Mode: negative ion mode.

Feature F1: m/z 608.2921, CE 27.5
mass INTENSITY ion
59.0138 61 C2H3O2-
71.0138 29 C3H3O2-
85.0295 15 C4H5O2-
87.0087 19 C3H3O3-
98.0247 16 C4H4NO2-
101.0243 20 C4H5O3-
113.0245 18 C5H5O3-
504.2812 100
522.2917 31
564.3040 15 C26H46NO12-
ID: Ion C27H46NO14-, likely [M-H]- of C27H47NO14; structure open.

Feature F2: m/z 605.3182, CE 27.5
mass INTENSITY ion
59.0138 78 C2H3O2-
71.0139 30 C3H3O2-
85.0295 15 C4H5O2-
89.0243 9 C3H5O3-
101.0245 15 C4H5O3-
113.0245 18 C5H5O3-
173.0459 12 C7H9O5-
501.3069 100
502.3121 9
519.3181 26 C26H47O10-
ID: Ion C29H49O13-, likely [M-H]- of C29H50O13; structure open.

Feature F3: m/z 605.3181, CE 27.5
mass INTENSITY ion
59.0138 39 C2H3O2-
61.9883 87
71.0138 18 C3H3O2-
101.0246 15 C4H5O3-
171.1026 11 C9H15O3-
211.1339 87 C12H19O3-
253.0932 34 C9H17O8-
291.1967 100 C18H27O3-
527.2861 24 C27H43O10-
561.3273 9
ID: Tentative composition C29H49O13-.

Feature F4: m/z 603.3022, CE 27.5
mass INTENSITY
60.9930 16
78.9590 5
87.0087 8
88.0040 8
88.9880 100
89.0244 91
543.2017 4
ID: Fragments with one fitting formula: 89.0244 C3H5O3-, 87.0087 C3H3O3-. Formula: undetermined. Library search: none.

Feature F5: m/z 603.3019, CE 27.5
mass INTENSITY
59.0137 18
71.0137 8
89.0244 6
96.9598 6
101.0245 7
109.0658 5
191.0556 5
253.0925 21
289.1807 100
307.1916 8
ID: Ion formula C29H47O13-; adduct and structure open.

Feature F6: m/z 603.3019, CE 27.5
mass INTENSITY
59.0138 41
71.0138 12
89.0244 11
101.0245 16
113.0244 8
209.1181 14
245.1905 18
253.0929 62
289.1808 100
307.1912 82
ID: Ion formula C29H47O13-; adduct and structure open.

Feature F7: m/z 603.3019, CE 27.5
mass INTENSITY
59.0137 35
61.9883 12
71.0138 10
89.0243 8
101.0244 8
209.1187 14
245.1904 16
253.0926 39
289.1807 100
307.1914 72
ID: Ion formula C29H47O13-; adduct and structure open.

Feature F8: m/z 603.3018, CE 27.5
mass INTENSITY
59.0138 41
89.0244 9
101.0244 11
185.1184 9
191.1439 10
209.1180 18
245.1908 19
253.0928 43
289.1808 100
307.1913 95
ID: Ion formula C29H47O13-; adduct and structure open.

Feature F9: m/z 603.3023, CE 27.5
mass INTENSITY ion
59.0138 59 C2H3O2-
71.0138 17 C3H3O2-
209.1182 42 C12H17O3-
245.1903 16
253.0928 33 C9H17O8-
263.2013 18
289.1811 24 C18H25O3-
307.1913 100
445.2067 24
543.2805 19
ID: Ion formula C29H47O13-; adduct and structure open.

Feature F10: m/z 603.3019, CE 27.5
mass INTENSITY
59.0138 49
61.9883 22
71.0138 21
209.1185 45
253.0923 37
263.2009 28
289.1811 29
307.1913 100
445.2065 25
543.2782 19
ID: Ion formula C29H47O13-; adduct and structure open.

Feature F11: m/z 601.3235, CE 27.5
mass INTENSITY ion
87.0088 100 C3H3O3-
88.0041 4
ID: Tentative composition C30H49O12-.

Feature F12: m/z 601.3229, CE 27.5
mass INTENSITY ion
87.0087 100 C3H3O3-
ID: Ion C30H49O12-, likely [M-H]- of C30H50O12; structure open.
Structure candidates for C30H50O12 [M-H]-, most likely first: CCC=CCC=CCC=CCCCCCCCC(=O)OCC1OC(OC2(CO)OC(CO)C(O)C2O)C(O)C(O)C1O (18%) | CCC=CCC=CCC=CCCCCCCCC(=O)OCC1(OC2OC(CO)C(O)C(O)C2O)OC(CO)C(O)C1O (10%) | CCC=CCC=CCC=CCCCCCCCC(=O)OCC1OC(CO)(OC2OC(CO)C(O)C(O)C2O)C(O)C1O (6%) | none of these (66%)

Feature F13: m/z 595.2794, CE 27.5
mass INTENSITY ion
71.0138 5 C3H3O2-
78.9858 4 CH3O2S-
79.9573 8
80.9651 52 HO3S-
94.9808 14 CH3O3S-
148.9913 5 C4H5O4S-
152.9862 6 C3H5O5S-
164.9862 10 C4H5O5S-
225.0073 17 C6H9O7S-
595.2783 100 C27H47O12S- precursor
ID: Tentatively the lipid SQMG 18:2;O (C27H48O12S, [M-H]-).

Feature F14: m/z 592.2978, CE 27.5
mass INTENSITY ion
59.0138 31 C2H3O2-
71.0139 37 C3H3O2-
78.9591 13
85.0296 12 C4H5O2-
101.0245 17 C4H5O3-
152.9959 16
488.2865 100 C24H42NO9-
502.3022 13 C25H44NO9-
506.2966 25
520.3130 34 C25H46NO10-
ID: Ion C27H46NO13-, likely [M-H]- of C27H47NO13; structure open.

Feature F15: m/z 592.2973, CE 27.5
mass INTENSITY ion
87.0088 100 C3H3O3-
98.0247 4
111.0089 3
360.2390 9
ID: Tentative composition C27H46NO13-.

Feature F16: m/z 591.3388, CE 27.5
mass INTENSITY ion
59.0138 100 C2H3O2-
71.0138 19 C3H3O2-
85.0296 12 C4H5O2-
101.0244 12 C4H5O3-
113.0245 11 C5H5O3-
161.0454 9 C6H9O5-
487.3277 65 C26H47O8-
488.3324 6
505.3383 24 C26H49O9-
547.3484 9
ID: Ion C29H51O12-, likely [M-H]- of C29H52O12; structure open.

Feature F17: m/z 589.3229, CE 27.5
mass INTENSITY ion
59.0138 100 C2H3O2-
71.0138 11 C3H3O2-
85.0295 6 C4H5O2-
101.0245 9 C4H5O3-
113.0244 7 C5H5O3-
161.0451 6 C6H9O5-
173.0455 5 C7H9O5-
341.2697 10 C20H37O4-
485.3117 38
503.3226 9 C26H47O9-
ID: Ion C29H49O12-, likely [M-H]- of C29H50O12; structure open.

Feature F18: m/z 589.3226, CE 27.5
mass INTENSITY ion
59.0138 100 C2H3O2-
71.0138 18 C3H3O2-
73.0295 5 C3H5O2-
85.0295 10 C4H5O2-
101.0245 9 C4H5O3-
113.0245 12 C5H5O3-
467.3000 5
485.3120 38 C26H45O8-
503.3229 21 C26H47O9-
545.3315 5
ID: Ion C29H49O12-, likely [M-H]- of C29H50O12; structure open.

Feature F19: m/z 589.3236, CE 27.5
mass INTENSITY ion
59.0138 25 C2H3O2-
61.9883 9
71.0138 7 C3H3O2-
89.0245 4
101.0243 5 C4H5O3-
235.1704 20 C15H23O2-
253.0930 25 C9H17O8-
275.2015 23
293.2123 100 C18H29O3-
294.2166 6
ID: Tentatively the lipid MGMG 19:3;O (C28H48O10, [M+HCOO]-).

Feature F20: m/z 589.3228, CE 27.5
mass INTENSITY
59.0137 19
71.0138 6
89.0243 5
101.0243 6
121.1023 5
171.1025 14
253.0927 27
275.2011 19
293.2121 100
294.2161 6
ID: Ion formula C29H49O12-; adduct and structure open.

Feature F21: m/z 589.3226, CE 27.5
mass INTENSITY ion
59.0138 100 C2H3O2-
71.0138 22 C3H3O2-
73.0294 8 C3H5O2-
85.0294 7 C4H5O2-
89.0244 9 C3H5O3-
101.0245 15 C4H5O3-
113.0243 9 C5H5O3-
173.0455 9 C7H9O5-
485.3114 33
503.3224 16
ID: Ion C29H49O12-, likely [M-H]- of C29H50O12; structure open.

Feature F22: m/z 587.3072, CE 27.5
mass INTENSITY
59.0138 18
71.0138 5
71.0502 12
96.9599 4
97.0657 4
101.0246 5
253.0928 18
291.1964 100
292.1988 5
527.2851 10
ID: Ion formula C29H47O12-; adduct and structure open.

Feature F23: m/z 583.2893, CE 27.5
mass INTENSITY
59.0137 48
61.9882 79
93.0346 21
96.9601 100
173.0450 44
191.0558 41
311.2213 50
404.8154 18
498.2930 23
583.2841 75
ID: Fragments with one fitting formula: 93.0346 C6H5O-, 59.0137 C2H3O2-. Formula: undetermined. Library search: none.

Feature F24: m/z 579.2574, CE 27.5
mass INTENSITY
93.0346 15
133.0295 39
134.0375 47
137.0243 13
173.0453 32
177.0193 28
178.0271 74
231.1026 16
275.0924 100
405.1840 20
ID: Fragments with one fitting formula: 93.0346 C6H5O-. Formula: undetermined. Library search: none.

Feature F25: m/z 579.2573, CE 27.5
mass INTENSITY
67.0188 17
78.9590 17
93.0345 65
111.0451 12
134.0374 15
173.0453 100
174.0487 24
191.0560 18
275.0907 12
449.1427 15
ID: Fragments with one fitting formula: 111.0451 C6H7O2-, 93.0345 C6H5O-, 67.0188 C4H3O-. Formula: undetermined. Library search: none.

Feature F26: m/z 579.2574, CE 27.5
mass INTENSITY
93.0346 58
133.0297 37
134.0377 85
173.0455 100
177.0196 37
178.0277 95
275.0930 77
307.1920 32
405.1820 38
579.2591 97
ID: Fragments with one fitting formula: 93.0346 C6H5O-. Formula: undetermined. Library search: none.

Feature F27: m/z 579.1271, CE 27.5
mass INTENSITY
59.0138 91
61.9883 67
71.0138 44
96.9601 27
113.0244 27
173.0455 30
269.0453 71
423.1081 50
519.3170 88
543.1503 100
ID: Tentative composition C27H28ClO12-.

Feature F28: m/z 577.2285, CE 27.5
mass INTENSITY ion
93.0346 23 C6H5O-
133.0295 10 C8H5O2-
134.0374 85 C8H6O2-•
135.0456 8 C8H7O2-
173.0454 36 C7H9O5-
177.0192 9 C9H5O4-
178.0269 10
192.0428 23 C10H8O4-•
403.1758 100
577.2285 11 C29H37O12- precursor
ID: Ion formula C29H37O12-; adduct and structure open.

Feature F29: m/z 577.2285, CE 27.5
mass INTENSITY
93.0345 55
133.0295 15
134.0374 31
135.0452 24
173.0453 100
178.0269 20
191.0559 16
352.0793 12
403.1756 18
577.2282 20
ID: Fragments with one fitting formula: 93.0345 C6H5O-. Formula: undetermined. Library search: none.

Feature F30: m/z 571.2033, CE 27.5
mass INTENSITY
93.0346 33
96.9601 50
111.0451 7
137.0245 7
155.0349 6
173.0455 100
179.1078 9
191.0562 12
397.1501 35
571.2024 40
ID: Fragments with one fitting formula: 137.0245 C7H5O3-, 111.0451 C6H7O2-, 93.0346 C6H5O-. Formula: undetermined. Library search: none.

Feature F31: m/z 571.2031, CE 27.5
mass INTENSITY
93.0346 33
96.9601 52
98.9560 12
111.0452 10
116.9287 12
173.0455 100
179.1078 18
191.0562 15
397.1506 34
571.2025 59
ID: Fragments with one fitting formula: 111.0452 C6H7O2-, 93.0346 C6H5O-. Formula: undetermined. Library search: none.

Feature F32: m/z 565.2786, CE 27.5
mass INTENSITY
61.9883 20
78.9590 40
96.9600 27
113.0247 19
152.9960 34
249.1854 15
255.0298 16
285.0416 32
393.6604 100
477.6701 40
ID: Tentative composition C26H46O11P-.

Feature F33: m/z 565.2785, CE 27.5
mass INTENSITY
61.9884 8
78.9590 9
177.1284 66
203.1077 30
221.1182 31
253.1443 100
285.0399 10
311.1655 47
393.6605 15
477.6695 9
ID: Ranked ion formulas (unconfirmed): C27H42N4O7P- (87% of fragment height). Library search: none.

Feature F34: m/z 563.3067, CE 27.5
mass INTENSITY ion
59.0138 37 C2H3O2-
71.0138 16 C3H3O2-
85.0295 17 C4H5O2-
171.1026 28 C9H15O3-
173.0454 20 C7H9O5-
191.0560 24 C7H11O6-
211.1337 18 C12H19O3-
253.0927 55 C9H17O8-
327.2173 100
503.3226 20
ID: Ion formula C27H47O12-; adduct and structure open.

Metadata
Species named by the depositors: Broussonetia papyrifera
Mass spectrometer: Q Exactive
Study: Reference metabolome of Broussonetia papyrifera, several tissues, redundant spectra removed
